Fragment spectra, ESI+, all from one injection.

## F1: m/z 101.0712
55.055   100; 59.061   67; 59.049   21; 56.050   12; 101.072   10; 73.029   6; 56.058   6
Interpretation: Likely formula C4H8N2O ([M+H]+, ion C4H9N2O+). tR 102 s.

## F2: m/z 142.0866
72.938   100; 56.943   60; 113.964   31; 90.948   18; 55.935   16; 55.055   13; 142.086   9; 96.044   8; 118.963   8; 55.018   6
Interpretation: Tentative composition C7H12NO2+. Much of the strong signal is not assigned to this ion. tR 103 s.

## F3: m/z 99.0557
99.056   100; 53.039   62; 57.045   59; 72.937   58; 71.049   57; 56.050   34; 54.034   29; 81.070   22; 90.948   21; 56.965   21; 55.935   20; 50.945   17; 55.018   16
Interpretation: Likely formula C4H6N2O ([M+H]+, ion C4H7N2O+). tR 104 s.

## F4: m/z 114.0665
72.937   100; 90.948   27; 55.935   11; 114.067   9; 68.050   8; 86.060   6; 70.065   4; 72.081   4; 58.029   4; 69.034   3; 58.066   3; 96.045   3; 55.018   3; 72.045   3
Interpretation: Tentative composition C4H8N3O+. This scan alone may not settle the call. Much of the strong signal is not assigned to this ion. tR 105 s.

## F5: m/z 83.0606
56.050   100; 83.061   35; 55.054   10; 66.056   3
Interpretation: Likely formula C4H6N2 ([M+H]+, ion C4H7N2+). tR 107 s.
Structure candidates for C4H6N2 [M+H]+, most likely first: Fomepizole, Cc1cn[nH]c1 (34%); 4-methylimidazole, Cc1cnc[nH]1 (5%); 1-Methylimidazole, Cn1ccnc1 (5%); something else (56%)
Assigned peaks: 56.050 C3H6N+; 83.061 C4H7N2+ precursor

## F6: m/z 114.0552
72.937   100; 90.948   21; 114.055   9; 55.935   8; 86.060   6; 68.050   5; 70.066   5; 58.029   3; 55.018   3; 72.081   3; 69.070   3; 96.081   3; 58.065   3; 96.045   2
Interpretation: Tentative composition C5H8NO2+. Much of the strong signal is not assigned to this ion. tR 109 s.

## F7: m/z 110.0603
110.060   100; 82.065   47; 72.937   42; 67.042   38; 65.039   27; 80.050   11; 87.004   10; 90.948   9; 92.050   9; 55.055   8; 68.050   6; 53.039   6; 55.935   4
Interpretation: Tentative composition C6H8NO+. tR 109 s.
Assigned peaks: 53.039 C4H5+; 55.055 C4H7+; 65.039 C5H5+; 68.050 C4H6N+; 80.050 C5H6N+; 82.065 C5H8N+; 92.050 C6H6N+; 110.060 C6H8NO+ precursor

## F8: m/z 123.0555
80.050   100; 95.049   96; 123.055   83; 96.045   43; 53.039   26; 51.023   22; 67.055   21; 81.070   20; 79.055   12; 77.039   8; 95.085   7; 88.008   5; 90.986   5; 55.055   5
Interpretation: Likely Nicotinamide, NC(=O)c1cccnc1 (C6H6N2O, [M+H]+). tR 113 s.
Structure candidates for C6H6N2O [M+H]+, most likely first: Nicotinamide, NC(=O)c1cccnc1 (81%); something else (19%)
Assigned peaks: 51.023 C4H3+; 53.039 C4H5+; 55.055 C4H7+; 67.055 C5H7+; 80.050 C5H6N+; 96.045 C5H6NO+; 123.055 C6H7N2O+ precursor

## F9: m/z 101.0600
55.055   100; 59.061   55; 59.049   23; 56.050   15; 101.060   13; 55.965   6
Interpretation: Likely formula C5H8O2 ([M+H]+, ion C5H9O2+). tR 116 s.
Structure candidates for C5H8O2 [M+H]+, most likely first: 5-valerolactone, O=C1CCCCO1 (16%); 3,3-Dimethylacrylic acid, CC(C)=CC(=O)O (6%); 4-pentenoic acid, C=CCCC(=O)O (5%); Tiglic acid, CC=C(C)C(=O)O (5%); Gamma-Valerolactone, CC1CCC(=O)O1 (3%); something else (65%)
Assigned peaks: 55.055 C4H7+; 59.049 C3H7O+; 101.060 C5H9O2+ precursor

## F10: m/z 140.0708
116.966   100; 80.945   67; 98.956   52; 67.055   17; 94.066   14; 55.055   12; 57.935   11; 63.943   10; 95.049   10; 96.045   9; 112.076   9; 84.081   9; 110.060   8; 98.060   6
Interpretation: Ion formula C7H10NO2+; adduct and structure open. Much of the strong signal is not assigned to this ion. tR 117 s.

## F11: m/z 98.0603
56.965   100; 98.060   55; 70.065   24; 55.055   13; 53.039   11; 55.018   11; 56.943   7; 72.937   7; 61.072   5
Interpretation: Tentative composition C5H8NO+. This scan alone may not settle the call. tR 131 s.

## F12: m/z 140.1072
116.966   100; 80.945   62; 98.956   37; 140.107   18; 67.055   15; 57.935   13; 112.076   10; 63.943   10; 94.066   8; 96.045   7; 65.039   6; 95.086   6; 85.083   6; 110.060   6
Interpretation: Tentative composition C8H14NO+. The call may need more than this one scan. Much of the strong signal is not assigned to this ion. tR 133 s.

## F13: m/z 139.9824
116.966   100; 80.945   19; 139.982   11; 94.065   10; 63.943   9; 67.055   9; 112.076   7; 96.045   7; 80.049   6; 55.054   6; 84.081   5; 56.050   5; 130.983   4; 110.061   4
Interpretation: Likely inorganic or metal-containing ion. This scan alone may not settle the call. tR 133 s.

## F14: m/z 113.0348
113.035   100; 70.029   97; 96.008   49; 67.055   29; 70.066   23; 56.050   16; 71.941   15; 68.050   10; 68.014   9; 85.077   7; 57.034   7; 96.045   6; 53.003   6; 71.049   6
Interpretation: Tentatively Uracil, O=c1cc[nH]c(=O)[nH]1 (C4H4N2O2, [M+H]+). Class: Diazines. tR 136 s.
Structure candidates for C4H4N2O2 [M+H]+, most likely first: Uracil, O=c1cc[nH]c(=O)[nH]1 (70%); 4-iminooxazin-3-one, N=c1cco[nH]c1=O (4%); something else (26%)
Assigned peaks: 53.003 C3HO+; 57.034 C3H5O+; 68.014 C3H2NO+; 70.029 C3H4NO+; 96.008 C4H2NO2+; 113.035 C4H5N2O2+ precursor

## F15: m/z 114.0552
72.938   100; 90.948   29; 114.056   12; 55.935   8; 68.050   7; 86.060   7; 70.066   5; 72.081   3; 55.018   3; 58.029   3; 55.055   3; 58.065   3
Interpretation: Tentative composition C5H8NO2+. Much of the strong signal is not assigned to this ion. tR 139 s.

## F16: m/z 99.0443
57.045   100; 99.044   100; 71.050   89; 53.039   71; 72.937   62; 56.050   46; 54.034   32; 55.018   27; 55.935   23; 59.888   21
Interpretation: Likely formula C5H6O2 ([M+H]+, ion C5H7O2+). tR 145 s.

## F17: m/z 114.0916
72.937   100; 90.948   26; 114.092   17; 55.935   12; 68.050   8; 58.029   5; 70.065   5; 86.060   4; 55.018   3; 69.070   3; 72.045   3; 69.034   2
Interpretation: Tentative composition C6H12NO+. Much of the strong signal is not assigned to this ion. tR 148 s.

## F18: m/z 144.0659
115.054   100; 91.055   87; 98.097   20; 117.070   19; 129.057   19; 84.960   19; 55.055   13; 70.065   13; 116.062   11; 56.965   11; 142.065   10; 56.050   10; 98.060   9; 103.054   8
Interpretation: Tentative composition C6H10NO3+. tR 160 s.

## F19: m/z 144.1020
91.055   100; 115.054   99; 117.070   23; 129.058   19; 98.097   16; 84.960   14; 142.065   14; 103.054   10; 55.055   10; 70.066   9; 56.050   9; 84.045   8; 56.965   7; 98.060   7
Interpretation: Ion formula C7H14NO2+; adduct and structure open. tR 165 s.

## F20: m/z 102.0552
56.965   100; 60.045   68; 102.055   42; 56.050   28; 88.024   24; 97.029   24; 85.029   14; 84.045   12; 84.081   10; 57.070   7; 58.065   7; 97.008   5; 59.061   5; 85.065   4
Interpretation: Ion formula C4H8NO2+; adduct and structure open. tR 170 s.

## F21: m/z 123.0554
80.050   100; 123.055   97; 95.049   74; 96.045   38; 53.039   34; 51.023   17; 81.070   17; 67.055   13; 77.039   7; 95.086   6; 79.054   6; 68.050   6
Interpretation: Likely Nicotinamide, NC(=O)c1cccnc1 (C6H6N2O, [M+H]+). tR 179 s.
Structure candidates for C6H6N2O [M+H]+, most likely first: Nicotinamide, NC(=O)c1cccnc1 (82%); something else (18%)
Assigned peaks: 51.023 C4H3+; 53.039 C4H5+; 67.055 C5H7+; 68.050 C4H6N+; 80.050 C5H6N+; 96.045 C5H6NO+; 123.055 C6H7N2O+ precursor

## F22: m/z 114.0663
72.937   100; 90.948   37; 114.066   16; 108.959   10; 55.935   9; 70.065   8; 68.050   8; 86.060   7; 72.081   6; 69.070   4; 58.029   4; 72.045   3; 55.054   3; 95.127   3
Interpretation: Tentative composition C4H8N3O+. Much of the strong signal is not assigned to this ion. tR 180 s.

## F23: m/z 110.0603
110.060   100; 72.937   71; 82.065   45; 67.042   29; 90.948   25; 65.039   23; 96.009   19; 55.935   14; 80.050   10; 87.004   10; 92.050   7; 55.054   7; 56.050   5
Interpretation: Tentative composition C6H8NO+. tR 183 s.

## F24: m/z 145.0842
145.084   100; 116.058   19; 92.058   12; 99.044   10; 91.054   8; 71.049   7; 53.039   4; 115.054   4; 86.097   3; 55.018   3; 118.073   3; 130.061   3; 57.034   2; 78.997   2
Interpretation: Ion formula C10H10N+; adduct and structure open. What was isolated is the M+1 isotope of that ion. tR 190 s.

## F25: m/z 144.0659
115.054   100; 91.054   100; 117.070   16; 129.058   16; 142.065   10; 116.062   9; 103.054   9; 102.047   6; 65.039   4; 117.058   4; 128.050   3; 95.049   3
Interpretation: Tentative composition C6H10NO3+. tR 193 s.

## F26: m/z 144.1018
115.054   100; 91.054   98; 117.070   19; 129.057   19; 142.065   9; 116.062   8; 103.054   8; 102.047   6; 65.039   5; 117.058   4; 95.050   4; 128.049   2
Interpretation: Ion formula C7H14NO2+; adduct and structure open. tR 194 s.

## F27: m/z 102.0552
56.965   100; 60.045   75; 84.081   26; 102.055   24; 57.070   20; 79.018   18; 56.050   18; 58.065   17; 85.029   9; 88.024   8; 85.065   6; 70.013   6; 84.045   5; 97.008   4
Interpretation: Ion formula C4H8NO2+; adduct and structure open. Much of the strong signal is not assigned to this ion. tR 198 s.

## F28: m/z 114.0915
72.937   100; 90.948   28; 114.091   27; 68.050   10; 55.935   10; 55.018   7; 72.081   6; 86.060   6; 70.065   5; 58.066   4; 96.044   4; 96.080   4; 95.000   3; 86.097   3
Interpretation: Likely formula C6H11NO ([M+H]+, ion C6H12NO+). Much of the strong signal is not assigned to this ion. tR 202 s.

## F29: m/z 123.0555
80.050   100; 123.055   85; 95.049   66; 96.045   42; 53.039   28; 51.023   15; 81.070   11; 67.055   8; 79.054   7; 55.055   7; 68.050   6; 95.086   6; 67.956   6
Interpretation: Likely Nicotinamide, NC(=O)c1cccnc1 (C6H6N2O, [M+H]+). Class: Pyridines and derivatives. tR 205 s.
Structure candidates for C6H6N2O [M+H]+, most likely first: Nicotinamide, NC(=O)c1cccnc1 (82%); something else (18%)
Assigned peaks: 51.023 C4H3+; 53.039 C4H5+; 55.055 C4H7+; 67.055 C5H7+; 68.050 C4H6N+; 80.050 C5H6N+; 96.045 C5H6NO+; 123.055 C6H7N2O+ precursor

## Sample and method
Acquired on: Orbitrap Fusion Lumos
Study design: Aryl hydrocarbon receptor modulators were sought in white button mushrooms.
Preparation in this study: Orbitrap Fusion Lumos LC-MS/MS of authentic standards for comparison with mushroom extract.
Run type: standard
Material: 6-methylisoquinoline
Study: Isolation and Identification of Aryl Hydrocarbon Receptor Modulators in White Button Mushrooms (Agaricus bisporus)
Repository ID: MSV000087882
